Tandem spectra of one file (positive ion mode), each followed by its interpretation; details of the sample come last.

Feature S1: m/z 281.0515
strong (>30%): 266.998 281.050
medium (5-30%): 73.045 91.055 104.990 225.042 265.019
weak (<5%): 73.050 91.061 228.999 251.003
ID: Reads as siloxane background ion. tR 1.6 min.

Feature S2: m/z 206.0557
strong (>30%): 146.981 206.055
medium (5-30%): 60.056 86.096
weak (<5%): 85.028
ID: Likely Phosphocholine, C[N+](C)(C)CCOP(=O)([O-])O (C5H14NO4P, [M+Na]+). tR 1.6 min.
Fragment ions: 86.096 C5H12N+; 146.981 C2H5NaO4P+; 206.055 C5H14NNaO4P+ precursor
Ranked candidates for C5H14NO4P [M+Na]+: Phosphocholine, C[N+](C)(C)CCOP(=O)([O-])O: 88%; not listed: 12%

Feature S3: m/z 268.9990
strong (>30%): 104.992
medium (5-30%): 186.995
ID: Likely salt cluster ion: C6H9O6Na4+. tR 1.4 min.

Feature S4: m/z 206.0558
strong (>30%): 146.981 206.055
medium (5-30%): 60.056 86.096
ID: Likely Phosphocholine, C[N+](C)(C)CCOP(=O)([O-])O (C5H14NO4P, [M+Na]+). Class: Organic phosphoric acids and derivatives. tR 1.5 min.
Fragment ions: 86.096 C5H12N+; 146.981 C2H5NaO4P+; 206.055 C5H14NNaO4P+ precursor
Ranked candidates for C5H14NO4P [M+Na]+: Phosphocholine, C[N+](C)(C)CCOP(=O)([O-])O: 87%; not listed: 13%

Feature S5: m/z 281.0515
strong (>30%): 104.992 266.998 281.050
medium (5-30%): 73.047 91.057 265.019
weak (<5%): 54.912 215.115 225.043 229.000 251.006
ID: Reads as siloxane background ion. tR 1.7 min.

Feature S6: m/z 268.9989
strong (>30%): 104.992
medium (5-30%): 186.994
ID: Likely salt cluster ion: C6H9O6Na4+. tR 1.5 min.

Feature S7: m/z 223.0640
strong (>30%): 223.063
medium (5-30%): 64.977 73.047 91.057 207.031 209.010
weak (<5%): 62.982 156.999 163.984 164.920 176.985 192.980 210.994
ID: Reads as siloxane background ion. tR 2.0 min.

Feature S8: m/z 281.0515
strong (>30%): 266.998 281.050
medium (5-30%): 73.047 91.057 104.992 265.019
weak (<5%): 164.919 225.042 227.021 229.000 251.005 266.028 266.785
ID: Reads as siloxane background ion. tR 2.0 min.

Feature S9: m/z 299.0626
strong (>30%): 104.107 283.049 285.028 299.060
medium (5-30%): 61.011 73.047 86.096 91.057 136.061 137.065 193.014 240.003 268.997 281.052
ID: Low-mass fragments fit 136.061 C5H6N5+, 104.107 C5H14NO+, 86.096 C5H12N+. Often a marker: 136.061 (protonated adenine), 104.107 (choline); isomers are possible. tR 1.3 min.

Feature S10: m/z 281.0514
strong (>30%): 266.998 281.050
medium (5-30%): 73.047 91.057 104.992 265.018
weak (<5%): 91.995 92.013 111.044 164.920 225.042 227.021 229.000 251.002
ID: Reads as siloxane background ion. tR 1.9 min.

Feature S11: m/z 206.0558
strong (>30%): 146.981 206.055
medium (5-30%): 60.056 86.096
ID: Likely Phosphocholine, C[N+](C)(C)CCOP(=O)([O-])O (C5H14NO4P, [M+Na]+). Class: Organic phosphoric acids and derivatives. tR 1.7 min.
Fragment ions: 86.096 C5H12N+; 146.981 C2H5NaO4P+; 206.055 C5H14NNaO4P+ precursor
Ranked candidates for C5H14NO4P [M+Na]+: Phosphocholine, C[N+](C)(C)CCOP(=O)([O-])O: 88%; not listed: 12%

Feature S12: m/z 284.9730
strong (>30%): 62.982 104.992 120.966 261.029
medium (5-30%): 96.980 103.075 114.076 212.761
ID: Reads as inorganic or metal-containing ion. The spectrum may be mixed. tR 1.3 min.

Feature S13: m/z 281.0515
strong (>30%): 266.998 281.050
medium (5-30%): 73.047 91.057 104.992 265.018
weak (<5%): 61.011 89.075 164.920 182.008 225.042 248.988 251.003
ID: Reads as siloxane background ion. tR 1.8 min.

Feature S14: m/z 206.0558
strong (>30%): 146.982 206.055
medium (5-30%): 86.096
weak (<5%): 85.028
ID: Likely Phosphocholine, C[N+](C)(C)CCOP(=O)([O-])O (C5H14NO4P, [M+Na]+). tR 1.4 min.
Fragment ions: 86.096 C5H12N+; 146.982 C2H5NaO4P+; 206.055 C5H14NNaO4P+ precursor
Ranked candidates for C5H14NO4P [M+Na]+: Phosphocholine, C[N+](C)(C)CCOP(=O)([O-])O: 89%; not listed: 11%

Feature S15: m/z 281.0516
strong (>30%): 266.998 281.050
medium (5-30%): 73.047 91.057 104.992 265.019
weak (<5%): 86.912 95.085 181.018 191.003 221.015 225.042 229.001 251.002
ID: Reads as siloxane background ion. tR 1.4 min.

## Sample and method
Organism: Homo sapiens
Acquired on: Thermo Q Exactive Orbitrap
Strain: A549
Method: reversed phase C18, positive mode
Material: lung cancer cells
Time: 24 hours
Genotype: wild type
Sample metadata: sample source: A549 cell line
Title: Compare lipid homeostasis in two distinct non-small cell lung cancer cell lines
